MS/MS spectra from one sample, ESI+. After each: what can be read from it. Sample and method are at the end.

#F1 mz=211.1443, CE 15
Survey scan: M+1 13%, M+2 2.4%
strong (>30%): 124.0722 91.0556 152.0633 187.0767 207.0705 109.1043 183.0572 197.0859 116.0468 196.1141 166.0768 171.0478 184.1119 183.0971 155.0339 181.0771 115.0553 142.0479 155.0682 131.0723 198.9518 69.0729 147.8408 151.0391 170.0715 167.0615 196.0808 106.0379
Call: No confident formula. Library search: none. tR 2.9 min.

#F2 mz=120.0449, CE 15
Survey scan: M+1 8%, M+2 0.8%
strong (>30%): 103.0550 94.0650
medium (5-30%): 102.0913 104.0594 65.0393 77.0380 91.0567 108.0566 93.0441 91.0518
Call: Tentative composition C7H6NO+. Possibly formed in the source. Some main peaks are unassigned, so the spectrum may be mixed. tR 2.1 min.

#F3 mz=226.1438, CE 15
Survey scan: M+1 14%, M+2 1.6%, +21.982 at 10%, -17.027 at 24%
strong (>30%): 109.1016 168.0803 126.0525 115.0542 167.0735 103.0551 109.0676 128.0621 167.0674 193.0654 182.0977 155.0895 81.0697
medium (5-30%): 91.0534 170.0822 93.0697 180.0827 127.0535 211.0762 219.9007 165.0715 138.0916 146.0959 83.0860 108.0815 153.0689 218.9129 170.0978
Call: Tentative composition C12H20NO3+. Some main peaks are unassigned, so the spectrum may be mixed. tR 2.5 min.

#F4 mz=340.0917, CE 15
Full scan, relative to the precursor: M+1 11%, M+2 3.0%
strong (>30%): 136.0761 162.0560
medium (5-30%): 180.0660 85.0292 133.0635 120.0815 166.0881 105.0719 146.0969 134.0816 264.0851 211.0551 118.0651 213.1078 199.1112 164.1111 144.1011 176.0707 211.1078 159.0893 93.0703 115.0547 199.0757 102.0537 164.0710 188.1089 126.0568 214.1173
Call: No confident formula. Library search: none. tR 2.2 min.

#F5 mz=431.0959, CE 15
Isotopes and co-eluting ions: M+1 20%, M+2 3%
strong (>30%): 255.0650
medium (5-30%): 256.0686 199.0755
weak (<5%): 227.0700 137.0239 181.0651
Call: C21H19O10+; most likely C21H18O10 as [M+H]+. No structure assigned. Class: Isoflavonoids. tR 2.3 min.
Fragment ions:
199.0755: C13H11O2+
255.0650: C15H11O4+ loss of C6H8O6
Ranked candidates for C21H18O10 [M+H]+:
daidzein-7-o-glucuronide, O=C(O)C1OC(Oc2ccc3c(=O)c(-c4ccc(O)cc4)coc3c2)C(O)C(O)C1O, p=49%
Daidzein 4'-O-glucuronide, O=C(O)C1OC(Oc2ccc(-c3coc4cc(O)ccc4c3=O)cc2)C(O)C(O)C1O, p=6%
none of these, p=45%

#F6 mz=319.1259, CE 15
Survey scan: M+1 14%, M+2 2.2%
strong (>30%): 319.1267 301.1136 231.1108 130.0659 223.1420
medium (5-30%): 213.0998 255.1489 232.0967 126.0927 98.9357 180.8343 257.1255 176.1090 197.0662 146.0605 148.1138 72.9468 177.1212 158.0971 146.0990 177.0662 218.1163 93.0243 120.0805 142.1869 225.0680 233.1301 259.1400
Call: No confident formula. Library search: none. tR 2.4 min.

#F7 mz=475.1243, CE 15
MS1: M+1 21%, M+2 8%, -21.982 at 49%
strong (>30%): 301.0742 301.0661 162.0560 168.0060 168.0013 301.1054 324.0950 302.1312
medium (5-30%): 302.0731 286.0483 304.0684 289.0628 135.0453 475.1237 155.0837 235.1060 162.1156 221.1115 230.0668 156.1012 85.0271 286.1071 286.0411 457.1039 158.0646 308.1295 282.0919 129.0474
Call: No confident formula. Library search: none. tR 2.4 min.

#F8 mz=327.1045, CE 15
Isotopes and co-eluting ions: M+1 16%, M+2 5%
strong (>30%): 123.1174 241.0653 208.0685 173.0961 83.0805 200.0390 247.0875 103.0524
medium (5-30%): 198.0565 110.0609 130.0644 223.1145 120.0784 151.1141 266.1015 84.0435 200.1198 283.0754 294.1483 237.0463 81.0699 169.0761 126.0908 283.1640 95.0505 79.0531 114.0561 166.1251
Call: No confident formula. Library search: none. tR 3.2 min.

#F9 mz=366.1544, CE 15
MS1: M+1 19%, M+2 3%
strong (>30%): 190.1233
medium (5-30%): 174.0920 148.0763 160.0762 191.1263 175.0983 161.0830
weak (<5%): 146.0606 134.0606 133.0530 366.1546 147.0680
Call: Tentative composition C18H24NO7+. tR 2.6 min.
Fragment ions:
134.0606: C8H8NO+
146.0606: C9H8NO+
148.0763: C9H10NO+
160.0762: C10H10NO+
174.0920: C11H12NO+ loss of C7H12O6
190.1233: C12H16NO+ loss of C6H8O6
366.1546: C18H24NO7+ precursor
Ranked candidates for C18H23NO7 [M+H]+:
CC(C)CC1=CC2C(OC(=O)C3OC(O)(CO)C(O)C3O)=CN=C2C=C1, p=11%
none of these, p=89%

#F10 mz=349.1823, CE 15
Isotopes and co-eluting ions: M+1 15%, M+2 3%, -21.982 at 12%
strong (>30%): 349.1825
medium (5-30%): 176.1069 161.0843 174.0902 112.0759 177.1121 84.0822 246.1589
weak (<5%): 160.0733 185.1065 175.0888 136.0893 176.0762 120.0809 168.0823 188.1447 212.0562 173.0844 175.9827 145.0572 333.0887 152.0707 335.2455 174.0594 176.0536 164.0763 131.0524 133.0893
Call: No confident formula. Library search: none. tR 2.3 min.

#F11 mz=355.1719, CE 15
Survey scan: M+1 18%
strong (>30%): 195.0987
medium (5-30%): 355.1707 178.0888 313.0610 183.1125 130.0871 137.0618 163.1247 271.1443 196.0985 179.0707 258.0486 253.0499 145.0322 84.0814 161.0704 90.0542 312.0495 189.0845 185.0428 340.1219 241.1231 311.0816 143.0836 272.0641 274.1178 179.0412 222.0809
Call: No confident formula. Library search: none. tR 2.8 min.

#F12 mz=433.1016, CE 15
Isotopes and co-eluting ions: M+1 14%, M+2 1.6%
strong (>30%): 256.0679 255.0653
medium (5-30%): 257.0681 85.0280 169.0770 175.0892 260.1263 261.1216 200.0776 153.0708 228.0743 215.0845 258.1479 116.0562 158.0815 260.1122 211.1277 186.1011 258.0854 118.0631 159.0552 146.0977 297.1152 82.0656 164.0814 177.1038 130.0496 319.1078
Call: No confident formula. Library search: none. tR 2.3 min.

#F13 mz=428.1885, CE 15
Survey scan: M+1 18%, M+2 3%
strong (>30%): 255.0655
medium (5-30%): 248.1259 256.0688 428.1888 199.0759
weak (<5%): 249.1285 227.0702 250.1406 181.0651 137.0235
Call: Ion formula C18H31NNaO9+; adduct and structure open. A better scan would help confirm this. Some main peaks are unassigned, so the spectrum may be mixed. tR 2.5 min.

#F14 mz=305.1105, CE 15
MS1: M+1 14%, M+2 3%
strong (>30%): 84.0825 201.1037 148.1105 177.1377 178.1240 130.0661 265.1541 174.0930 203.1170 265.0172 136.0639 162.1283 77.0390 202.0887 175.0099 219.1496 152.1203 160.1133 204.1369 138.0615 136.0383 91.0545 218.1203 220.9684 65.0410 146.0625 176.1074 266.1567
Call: No confident formula. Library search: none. tR 3.0 min.

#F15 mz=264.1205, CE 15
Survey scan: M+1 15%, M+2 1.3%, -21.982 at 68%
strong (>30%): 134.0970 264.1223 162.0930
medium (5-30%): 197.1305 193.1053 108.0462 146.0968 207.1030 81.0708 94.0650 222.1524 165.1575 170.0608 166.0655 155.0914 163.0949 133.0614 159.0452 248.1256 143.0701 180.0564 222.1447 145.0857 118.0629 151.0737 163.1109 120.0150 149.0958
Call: Neutral losses: C6H10O4 to 118.0629. Formula candidates: C12H19NNaO4+ 0.09. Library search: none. tR 3.1 min.

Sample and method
Instrument: Waters SYNAPT G2-S
